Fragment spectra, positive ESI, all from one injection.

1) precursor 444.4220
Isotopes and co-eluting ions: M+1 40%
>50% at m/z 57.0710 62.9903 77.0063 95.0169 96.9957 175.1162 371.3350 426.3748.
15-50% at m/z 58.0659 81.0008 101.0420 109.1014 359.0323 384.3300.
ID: Fragments with one fitting formula: 109.1014 C8H13+. Retention 16.2 min. Energy setting: 30.

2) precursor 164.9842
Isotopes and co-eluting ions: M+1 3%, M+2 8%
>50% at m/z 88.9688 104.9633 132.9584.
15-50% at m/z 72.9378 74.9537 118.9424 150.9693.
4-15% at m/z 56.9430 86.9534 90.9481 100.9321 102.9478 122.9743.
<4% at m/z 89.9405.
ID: Likely inorganic or metal-containing ion. Retention 16.2 min. Energy setting: 30.

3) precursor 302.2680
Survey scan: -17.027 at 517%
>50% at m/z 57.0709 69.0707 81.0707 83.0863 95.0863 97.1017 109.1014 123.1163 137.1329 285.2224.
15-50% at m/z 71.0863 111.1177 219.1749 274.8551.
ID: C17H36NO3+; most likely C17H32O3 as [M+NH4]+. No structure assigned. Retention 16.2 min. Energy setting: 30.
Peak assignments: 57.0709 C4H9+ | 69.0707 C5H9+ | 71.0863 C5H11+ | 81.0707 C6H9+ | 83.0863 C6H11+ | 95.0863 C7H11+ | 97.1017 C7H13+ | 109.1014 C8H13+ | 111.1177 C8H15+ | 123.1163 C9H15+ | 137.1329 C10H17+

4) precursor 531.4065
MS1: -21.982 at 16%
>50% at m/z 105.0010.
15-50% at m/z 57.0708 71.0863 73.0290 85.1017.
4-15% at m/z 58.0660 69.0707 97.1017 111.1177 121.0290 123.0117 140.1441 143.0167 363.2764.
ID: Likely CCCCCCCCCCCCOC(=O)CCSCCC(=O)OCCCCCCC(O)CCCCC or a close isomer (C30H58O5S, [M+H]+). Retention 16.2 min. Energy setting: 30.
Possible structures for C30H58O5S [M+H]+ (probability): Didodecyl 3,3'-sulphinylbispropionate, CCCCCCCCCCCCOC(=O)CC[S+]([O-])CCC(=O)OCCCCCCCCCCCC, p=0.30 | CCCCCCCCCCCCOC(=O)CCSCCC(=O)OCCCCCCC(O)CCCCC, p=0.05 | CCCCCCCCCCCCOC(=O)CCSCC(O)C(=O)OCCCCCCCCCCCC, p=0.04 | CC(C)CCCCCCCCCOC(=O)CC[S+]([O-])CCC(=O)OCCCCCCCCCC(C)C (in silico), p=0.03 | CCCCCCCCCCCCOC(=O)CCSCCC(=O)OCCCCCCCCCCCCO (in silico), p=0.03 | not listed, p=0.55
Peak assignments: 57.0708 C4H9+ | 69.0707 C5H9+ | 71.0863 C5H11+ | 73.0290 C3H5O2+ | 85.1017 C6H13+ | 97.1017 C7H13+ | 105.0010 C3H5O2S+ | 111.1177 C8H15+ | 121.0290 C7H5O2+ | 123.0117 C3H7O3S+ | 143.0167 C6H7O2S+

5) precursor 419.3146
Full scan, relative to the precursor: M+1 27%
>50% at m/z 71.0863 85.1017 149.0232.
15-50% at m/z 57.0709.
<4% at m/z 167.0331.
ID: Fragments with one fitting formula: 85.1017 C6H13+, 71.0863 C5H11+. Retention 16.2 min. Energy setting: 30.

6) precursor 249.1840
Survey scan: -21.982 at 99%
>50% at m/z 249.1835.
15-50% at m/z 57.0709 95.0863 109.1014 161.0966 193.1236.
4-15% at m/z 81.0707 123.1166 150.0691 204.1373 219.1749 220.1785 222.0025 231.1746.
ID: Precursor loses H2O to 231.1746, CH2O to 219.1749, C4H8 to 193.1236. Fragments with one fitting formula: 109.1014 C8H13+, 95.0863 C7H11+, 81.0707 C6H9+. Retention 16.2 min. Energy setting: 30.

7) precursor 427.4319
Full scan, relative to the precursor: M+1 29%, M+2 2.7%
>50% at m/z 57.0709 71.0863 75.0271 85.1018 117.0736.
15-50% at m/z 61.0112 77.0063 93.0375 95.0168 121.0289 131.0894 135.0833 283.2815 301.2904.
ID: Fragments with one fitting formula: 85.1018 C6H13+, 71.0863 C5H11+. Retention 16.2 min. Energy setting: 30.

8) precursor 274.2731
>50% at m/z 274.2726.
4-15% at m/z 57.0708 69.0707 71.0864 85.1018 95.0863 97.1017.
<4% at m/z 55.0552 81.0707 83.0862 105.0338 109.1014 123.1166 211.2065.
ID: Fragments with one fitting formula: 85.1018 C6H13+, 71.0864 C5H11+, 69.0707 C5H9+. Retention 16.2 min. Energy setting: 30.

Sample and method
Sample origin: Homo sapiens
MS platform: Agilent 6545 QTOF
Sample: genotype: control (empty vector); extract: 80% methanol; strain: MDA-MB-231; material: breast cancer cells; chromatography: Reversed phase; Agilent InfityLab Poroshell 120 SB-C18 (100 x 2.1mm, 2.7um)
Project: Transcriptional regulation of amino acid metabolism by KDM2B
